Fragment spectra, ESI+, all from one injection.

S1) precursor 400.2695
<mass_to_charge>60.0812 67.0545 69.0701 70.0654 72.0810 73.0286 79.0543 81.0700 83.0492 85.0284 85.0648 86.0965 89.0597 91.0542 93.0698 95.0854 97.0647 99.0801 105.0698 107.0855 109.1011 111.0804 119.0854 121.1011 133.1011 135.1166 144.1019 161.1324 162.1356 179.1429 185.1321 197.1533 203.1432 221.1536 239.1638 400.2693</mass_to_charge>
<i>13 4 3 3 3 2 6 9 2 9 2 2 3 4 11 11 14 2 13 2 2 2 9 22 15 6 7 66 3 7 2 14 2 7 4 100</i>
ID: Tentatively the lipid CAR 14:2;O2 (C21H37NO6, [M+H]+). RT 3.8 min.
Peak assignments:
- 60.0812 C3H10N+
- 67.0545 C5H7+
- 69.0701 C5H9+
- 70.0654 C4H8N+
- 79.0543 C6H7+
- 81.0700 C6H9+
- 85.0284 C4H5O2+
- 91.0542 C7H7+
- 93.0698 C7H9+
- 95.0854 C7H11+
- 97.0647 C6H9O+
- 105.0698 C8H9+
- 119.0854 C9H11+
- 121.1011 C9H13+
- 135.1166 C10H15+
- 144.1019 C7H14NO2+
- 161.1324 C12H17+
- 179.1429 C12H19O+
- 197.1533 C12H21O2+
- 221.1536 C14H21O2+
- 239.1638 C14H23O3+
- 400.2693 C21H38NO6+ (precursor)

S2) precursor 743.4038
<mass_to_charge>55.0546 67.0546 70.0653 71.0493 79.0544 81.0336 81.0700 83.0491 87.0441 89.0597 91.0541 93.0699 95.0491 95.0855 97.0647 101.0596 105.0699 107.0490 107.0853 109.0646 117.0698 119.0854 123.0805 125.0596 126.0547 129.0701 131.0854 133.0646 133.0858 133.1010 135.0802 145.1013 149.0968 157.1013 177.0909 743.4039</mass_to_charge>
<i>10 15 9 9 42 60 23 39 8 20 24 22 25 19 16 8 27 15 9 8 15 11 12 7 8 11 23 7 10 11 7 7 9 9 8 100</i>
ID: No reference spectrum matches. No formula scored well. Small ions: 157.1013 C12H13+, 149.0968 C10H13O+, 145.1013 C11H13+, 131.0854 C10H11+, 129.0701 C10H9+, 125.0596 C7H9O2+, 123.0805 C8H11O+, 119.0854 C9H11+, 117.0698 C9H9+, 107.0853 C8H11+, 107.0490 C7H7O+, 105.0699 C8H9+, 101.0596 C5H9O2+, 97.0647 C6H9O+, 95.0855 C7H11+, 95.0491 C6H7O+, 93.0699 C7H9+, 91.0541 C7H7+, 89.0597 C4H9O2+, 87.0441 C4H7O2+, 83.0491 C5H7O+, 81.0700 C6H9+, 81.0336 C5H5O+, 79.0544 C6H7+, 71.0493 C4H7O+, 70.0653 C4H8N+, 67.0546 C5H7+, 55.0546 C4H7+. RT 3.6 min.

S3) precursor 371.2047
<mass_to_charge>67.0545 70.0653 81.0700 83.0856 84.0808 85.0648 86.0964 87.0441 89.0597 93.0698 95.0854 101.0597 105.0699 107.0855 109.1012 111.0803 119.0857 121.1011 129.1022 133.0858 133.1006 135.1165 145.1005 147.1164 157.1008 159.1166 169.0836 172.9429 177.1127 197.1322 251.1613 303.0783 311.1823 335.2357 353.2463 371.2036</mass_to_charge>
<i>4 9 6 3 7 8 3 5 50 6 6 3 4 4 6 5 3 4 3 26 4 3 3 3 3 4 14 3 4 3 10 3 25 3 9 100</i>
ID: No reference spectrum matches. No formula scored well. Small ions: 159.1166 C12H15+, 157.1008 C12H13+, 147.1164 C11H15+, 145.1005 C11H13+, 135.1165 C10H15+, 129.1022 C6H13N2O+, 121.1011 C9H13+, 119.0857 C9H11+, 109.1012 C8H13+, 107.0855 C8H11+, 105.0699 C8H9+, 101.0597 C5H9O2+, 95.0854 C7H11+, 93.0698 C7H9+, 89.0597 C4H9O2+, 87.0441 C4H7O2+, 86.0964 C5H12N+, 85.0648 C5H9O+, 84.0808 C5H10N+, 83.0856 C6H11+, 81.0700 C6H9+, 70.0653 C4H8N+, 67.0545 C5H7+. RT 3.9 min.

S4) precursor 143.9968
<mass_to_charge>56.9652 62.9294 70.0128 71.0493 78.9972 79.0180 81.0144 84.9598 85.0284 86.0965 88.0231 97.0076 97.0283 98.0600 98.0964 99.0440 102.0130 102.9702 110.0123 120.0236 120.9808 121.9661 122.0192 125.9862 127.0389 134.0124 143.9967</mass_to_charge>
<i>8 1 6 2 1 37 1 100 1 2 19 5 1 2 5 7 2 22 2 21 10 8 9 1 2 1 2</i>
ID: Reads as inorganic or metal-containing ion. A better scan would help confirm this. RT 3.6 min.

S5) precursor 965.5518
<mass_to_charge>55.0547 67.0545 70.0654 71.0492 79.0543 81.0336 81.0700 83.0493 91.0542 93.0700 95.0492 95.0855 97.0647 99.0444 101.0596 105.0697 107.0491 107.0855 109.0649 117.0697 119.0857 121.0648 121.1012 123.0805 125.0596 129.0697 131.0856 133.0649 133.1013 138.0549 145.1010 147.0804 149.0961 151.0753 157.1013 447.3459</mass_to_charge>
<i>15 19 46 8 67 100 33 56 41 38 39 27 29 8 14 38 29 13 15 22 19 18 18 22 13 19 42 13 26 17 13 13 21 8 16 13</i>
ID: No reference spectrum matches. No formula scored well. Small ions: 157.1013 C12H13+, 149.0961 C10H13O+, 145.1010 C11H13+, 138.0549 C7H8NO2+, 131.0856 C10H11+, 129.0697 C10H9+, 125.0596 C7H9O2+, 123.0805 C8H11O+, 121.1012 C9H13+, 121.0648 C8H9O+, 119.0857 C9H11+, 117.0697 C9H9+, 109.0649 C7H9O+, 107.0855 C8H11+, 107.0491 C7H7O+, 105.0697 C8H9+, 99.0444 C5H7O2+, 95.0855 C7H11+, 95.0492 C6H7O+, 93.0700 C7H9+, 91.0542 C7H7+, 83.0493 C5H7O+, 81.0700 C6H9+, 81.0336 C5H5O+, 79.0543 C6H7+, 71.0492 C4H7O+, 70.0654 C4H8N+, 67.0545 C5H7+, 55.0547 C4H7+. RT 3.6 min.

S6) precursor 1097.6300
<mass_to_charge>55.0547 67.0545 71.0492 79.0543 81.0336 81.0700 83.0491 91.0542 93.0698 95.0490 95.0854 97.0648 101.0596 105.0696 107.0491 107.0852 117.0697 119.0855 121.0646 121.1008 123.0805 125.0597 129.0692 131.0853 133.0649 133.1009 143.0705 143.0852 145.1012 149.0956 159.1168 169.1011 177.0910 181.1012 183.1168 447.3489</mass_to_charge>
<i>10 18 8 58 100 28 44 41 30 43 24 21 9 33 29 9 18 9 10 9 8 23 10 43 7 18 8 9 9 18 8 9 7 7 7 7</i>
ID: [M+Na]+ of C48H98O25; best candidate, uncertain: OCCOCCOCCOCCOCCOCCOCCOCCOCCOCCOCCOCCOCCOCCOCCOCCOCCOCCOCCOCCOCCOCCOCCOCCO. This ion alone may not settle the call. RT 3.7 min.
Peak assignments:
- 55.0547 C4H7+
- 67.0545 C5H7+
- 71.0492 C4H7O+
- 79.0543 C6H7+
- 81.0336 C5H5O+
- 81.0700 C6H9+
- 83.0491 C5H7O+
- 91.0542 C7H7+
- 93.0698 C7H9+
- 95.0490 C6H7O+
- 95.0854 C7H11+
- 97.0648 C6H9O+
- 101.0596 C5H9O2+
- 105.0696 C8H9+
- 107.0491 C7H7O+
- 107.0852 C8H11+
- 117.0697 C9H9+
- 119.0855 C9H11+
- 121.0646 C8H9O+
- 121.1008 C9H13+
- 123.0805 C8H11O+
- 125.0597 C7H9O2+
- 129.0692 C10H9+
- 131.0853 C10H11+
- 133.0649 C9H9O+
- 143.0705 C7H11O3+
- 143.0852 C11H11+
- 145.1012 C11H13+
- 149.0956 C10H13O+
- 159.1168 C12H15+
- 169.1011 C13H13+
- 177.0910 C11H13O2+
- 181.1012 C14H13+
- 183.1168 C14H15+
- 447.3489 C28H47O4+

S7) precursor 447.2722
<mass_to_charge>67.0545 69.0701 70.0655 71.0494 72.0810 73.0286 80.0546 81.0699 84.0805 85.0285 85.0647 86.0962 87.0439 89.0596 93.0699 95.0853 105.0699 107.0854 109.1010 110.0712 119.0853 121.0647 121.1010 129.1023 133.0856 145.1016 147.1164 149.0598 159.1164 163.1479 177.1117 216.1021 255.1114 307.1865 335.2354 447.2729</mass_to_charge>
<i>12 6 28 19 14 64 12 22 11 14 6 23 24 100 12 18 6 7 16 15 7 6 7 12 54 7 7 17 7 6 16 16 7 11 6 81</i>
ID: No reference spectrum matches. No formula scored well. Small ions: 163.1479 C12H19+, 159.1164 C12H15+, 147.1164 C11H15+, 145.1016 C11H13+, 129.1023 C6H13N2O+, 121.1010 C9H13+, 121.0647 C8H9O+, 119.0853 C9H11+, 110.0712 C5H8N3+, 109.1010 C8H13+, 107.0854 C8H11+, 105.0699 C8H9+, 95.0853 C7H11+, 93.0699 C7H9+, 89.0596 C4H9O2+, 87.0439 C4H7O2+, 86.0962 C5H12N+, 85.0647 C5H9O+, 85.0285 C4H5O2+, 84.0805 C5H10N+, 81.0699 C6H9+, 73.0286 C3H5O2+, 72.0810 C4H10N+, 71.0494 C4H7O+, 70.0655 C4H8N+, 69.0701 C5H9+, 67.0545 C5H7+. RT 4.0 min.

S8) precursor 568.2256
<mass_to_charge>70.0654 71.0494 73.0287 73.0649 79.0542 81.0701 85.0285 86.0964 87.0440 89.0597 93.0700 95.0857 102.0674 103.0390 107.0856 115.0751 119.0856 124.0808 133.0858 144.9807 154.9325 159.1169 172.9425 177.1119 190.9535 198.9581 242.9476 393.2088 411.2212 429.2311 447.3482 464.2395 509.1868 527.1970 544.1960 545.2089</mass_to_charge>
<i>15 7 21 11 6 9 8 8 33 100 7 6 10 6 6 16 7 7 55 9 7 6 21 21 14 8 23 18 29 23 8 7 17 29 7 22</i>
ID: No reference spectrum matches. No formula scored well. Small ions: 159.1169 C12H15+, 119.0856 C9H11+, 107.0856 C8H11+, 103.0390 C4H7O3+, 95.0857 C7H11+, 93.0700 C7H9+, 89.0597 C4H9O2+, 87.0440 C4H7O2+, 86.0964 C5H12N+, 85.0285 C4H5O2+, 81.0701 C6H9+, 79.0542 C6H7+, 73.0649 C4H9O+, 73.0287 C3H5O2+, 71.0494 C4H7O+, 70.0654 C4H8N+. RT 4.0 min.

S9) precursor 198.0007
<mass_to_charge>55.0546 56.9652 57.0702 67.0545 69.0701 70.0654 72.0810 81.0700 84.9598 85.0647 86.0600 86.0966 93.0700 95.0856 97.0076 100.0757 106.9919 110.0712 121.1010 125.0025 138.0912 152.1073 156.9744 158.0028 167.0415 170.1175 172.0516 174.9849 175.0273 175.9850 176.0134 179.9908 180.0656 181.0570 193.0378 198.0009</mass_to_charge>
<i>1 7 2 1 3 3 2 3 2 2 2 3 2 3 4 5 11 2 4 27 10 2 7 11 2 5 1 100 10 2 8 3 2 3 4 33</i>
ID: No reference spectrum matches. No formula scored well. RT 3.7 min.

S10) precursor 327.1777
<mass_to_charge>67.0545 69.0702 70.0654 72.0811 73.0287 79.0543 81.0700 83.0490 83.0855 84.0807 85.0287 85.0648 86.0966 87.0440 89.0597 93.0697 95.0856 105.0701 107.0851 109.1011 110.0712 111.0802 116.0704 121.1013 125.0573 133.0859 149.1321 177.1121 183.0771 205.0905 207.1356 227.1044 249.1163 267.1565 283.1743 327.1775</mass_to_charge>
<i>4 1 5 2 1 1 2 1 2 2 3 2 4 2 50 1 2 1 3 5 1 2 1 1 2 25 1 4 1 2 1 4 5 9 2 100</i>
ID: Likely formula C15H28O6 ([M+Na]+, ion C15H28NaO6+). RT 3.8 min.
Peak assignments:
- 67.0545 C5H7+
- 81.0700 C6H9+
- 85.0287 C4H5O2+
- 85.0648 C5H9O+
- 89.0597 C4H9O2+
- 95.0856 C7H11+
- 107.0851 C8H11+
- 109.1011 C8H13+
- 111.0802 C7H11O+
- 125.0573 C5H10NaO2+
- 177.1121 C8H17O4+
- 267.1565 C13H24NaO4+ loss of C2H4O2
- 327.1775 C15H28NaO6+ (precursor)

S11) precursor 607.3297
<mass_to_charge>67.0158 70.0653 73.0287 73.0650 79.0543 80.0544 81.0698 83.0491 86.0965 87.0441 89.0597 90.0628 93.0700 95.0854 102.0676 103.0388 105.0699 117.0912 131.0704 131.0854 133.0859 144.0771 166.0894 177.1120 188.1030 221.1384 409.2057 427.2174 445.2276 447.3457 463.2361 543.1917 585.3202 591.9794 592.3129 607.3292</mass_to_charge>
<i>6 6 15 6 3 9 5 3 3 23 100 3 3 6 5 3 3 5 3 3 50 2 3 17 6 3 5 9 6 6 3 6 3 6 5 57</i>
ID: Best ion formula, uncertain: C29H51O13+. A better scan would help confirm this. RT 4.1 min.
Peak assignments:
- 73.0287 C3H5O2+
- 73.0650 C4H9O+
- 81.0698 C6H9+
- 87.0441 C4H7O2+
- 89.0597 C4H9O2+
- 95.0854 C7H11+
- 117.0912 C6H13O2+
- 177.1120 C8H17O4+
- 409.2057 C18H33O10+
- 427.2174 C18H35O11+
- 445.2276 C18H37O12+
- 607.3292 C29H51O13+ (precursor)
Chance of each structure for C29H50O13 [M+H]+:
- 0.15 O=Cc1ccc(OCCOCCOCCOCCOCCOCCOCCOCCOCCOCCOCCO)cc1
- 0.85 none of these

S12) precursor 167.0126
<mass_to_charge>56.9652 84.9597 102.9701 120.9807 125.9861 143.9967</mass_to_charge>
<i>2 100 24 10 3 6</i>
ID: Reads as inorganic or metal-containing ion. RT 3.8 min.

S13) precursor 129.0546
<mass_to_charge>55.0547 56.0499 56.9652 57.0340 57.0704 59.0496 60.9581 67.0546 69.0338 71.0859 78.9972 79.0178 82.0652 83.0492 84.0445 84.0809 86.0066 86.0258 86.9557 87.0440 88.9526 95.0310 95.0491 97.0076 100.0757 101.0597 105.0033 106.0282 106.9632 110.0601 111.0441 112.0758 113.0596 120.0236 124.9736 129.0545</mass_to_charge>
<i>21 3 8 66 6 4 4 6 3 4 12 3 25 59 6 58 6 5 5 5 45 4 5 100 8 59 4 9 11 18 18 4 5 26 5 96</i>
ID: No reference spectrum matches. No formula scored well. Losses from the precursor: H2O to 111.0441, CO to 101.0597, CH2O2 to 83.0492, C2H2O3 to 55.0547. Small ions: 111.0441 C6H7O2+, 101.0597 C5H9O2+, 95.0491 C6H7O+, 84.0445 C4H6NO+, 83.0492 C5H7O+, 67.0546 C5H7+, 57.0704 C4H9+, 57.0340 C3H5O+, 55.0547 C4H7+. RT 3.5 min.

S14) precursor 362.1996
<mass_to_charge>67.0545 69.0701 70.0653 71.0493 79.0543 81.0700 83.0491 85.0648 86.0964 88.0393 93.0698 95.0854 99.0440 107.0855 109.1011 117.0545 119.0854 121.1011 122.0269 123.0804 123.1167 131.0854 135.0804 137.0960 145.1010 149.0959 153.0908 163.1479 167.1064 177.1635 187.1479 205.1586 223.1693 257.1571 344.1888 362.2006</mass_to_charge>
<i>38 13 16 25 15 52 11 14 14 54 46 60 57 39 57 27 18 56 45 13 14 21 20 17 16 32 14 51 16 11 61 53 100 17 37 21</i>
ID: Likely formula C17H31NO5S ([M+H]+, ion C17H32NO5S+). RT 3.8 min.
Peak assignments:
- 67.0545 C5H7+
- 69.0701 C5H9+
- 70.0653 C4H8N+
- 71.0493 C4H7O+
- 79.0543 C6H7+
- 81.0700 C6H9+
- 83.0491 C5H7O+
- 85.0648 C5H9O+
- 86.0964 C5H12N+
- 88.0393 C3H6NO2+
- 93.0698 C7H9+
- 95.0854 C7H11+
- 99.0440 C5H7O2+
- 107.0855 C8H11+
- 109.1011 C8H13+
- 117.0545 C5H9O3+
- 119.0854 C9H11+
- 121.1011 C9H13+
- 122.0269 C3H8NO2S+
- 123.0804 C8H11O+
- 123.1167 C9H15+
- 131.0854 C10H11+
- 135.0804 C9H11O+
- 137.0960 C9H13O+
- 145.1010 C11H13+
- 149.0959 C10H13O+
- 153.0908 C9H13O2+
- 163.1479 C12H19+
- 167.1064 C10H15O2+
- 177.1635 C13H21+
- 187.1479 C14H19+
- 205.1586 C14H21O+
- 223.1693 C14H23O2+
- 257.1571 C14H25O2S+
- 344.1888 C17H30NO4S+ loss of H2O
- 362.2006 C17H32NO5S+ (precursor)

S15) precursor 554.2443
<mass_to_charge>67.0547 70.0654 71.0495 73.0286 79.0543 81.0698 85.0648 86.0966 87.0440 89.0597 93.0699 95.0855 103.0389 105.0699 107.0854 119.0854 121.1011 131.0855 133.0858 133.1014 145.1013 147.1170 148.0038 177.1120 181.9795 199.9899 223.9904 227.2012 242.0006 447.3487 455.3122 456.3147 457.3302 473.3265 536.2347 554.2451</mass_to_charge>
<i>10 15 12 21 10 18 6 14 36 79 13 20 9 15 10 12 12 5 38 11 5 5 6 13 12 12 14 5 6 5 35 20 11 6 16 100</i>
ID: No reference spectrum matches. No formula scored well. Losses from the precursor: H2O to 536.2347. Small ions: 147.1170 C11H15+, 145.1013 C11H13+, 131.0855 C10H11+, 121.1011 C9H13+, 119.0854 C9H11+, 107.0854 C8H11+, 105.0699 C8H9+, 103.0389 C4H7O3+, 95.0855 C7H11+, 93.0699 C7H9+, 89.0597 C4H9O2+, 87.0440 C4H7O2+, 86.0966 C5H12N+, 85.0648 C5H9O+, 81.0698 C6H9+, 79.0543 C6H7+, 73.0286 C3H5O2+, 71.0495 C4H7O+, 70.0654 C4H8N+, 67.0547 C5H7+. RT 4.1 min.

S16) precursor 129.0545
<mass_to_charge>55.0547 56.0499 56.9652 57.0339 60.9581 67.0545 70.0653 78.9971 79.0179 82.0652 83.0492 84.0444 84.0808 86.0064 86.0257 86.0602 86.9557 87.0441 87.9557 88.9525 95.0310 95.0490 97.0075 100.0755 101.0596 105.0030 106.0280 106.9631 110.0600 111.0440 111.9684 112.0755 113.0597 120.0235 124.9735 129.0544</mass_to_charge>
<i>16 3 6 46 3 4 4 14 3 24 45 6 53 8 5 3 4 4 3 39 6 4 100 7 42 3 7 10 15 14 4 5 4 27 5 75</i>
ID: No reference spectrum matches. No formula scored well. Losses from the precursor: H2O to 111.0440, CO to 101.0596, CH2O2 to 83.0492, C2H2O3 to 55.0547. Small ions: 111.0440 C6H7O2+, 101.0596 C5H9O2+, 84.0444 C4H6NO+, 83.0492 C5H7O+, 57.0339 C3H5O+, 55.0547 C4H7+. RT 4.0 min.

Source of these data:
Sample origin: Homo sapiens
Acquired on: Q Exactive
Study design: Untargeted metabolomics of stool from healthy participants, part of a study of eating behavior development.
Extract: ethanol-water (9:1)
Material: stool
Clinical group: healthy
Method: C18 RP-UHPLC, Q Exactive, positive mode
Title: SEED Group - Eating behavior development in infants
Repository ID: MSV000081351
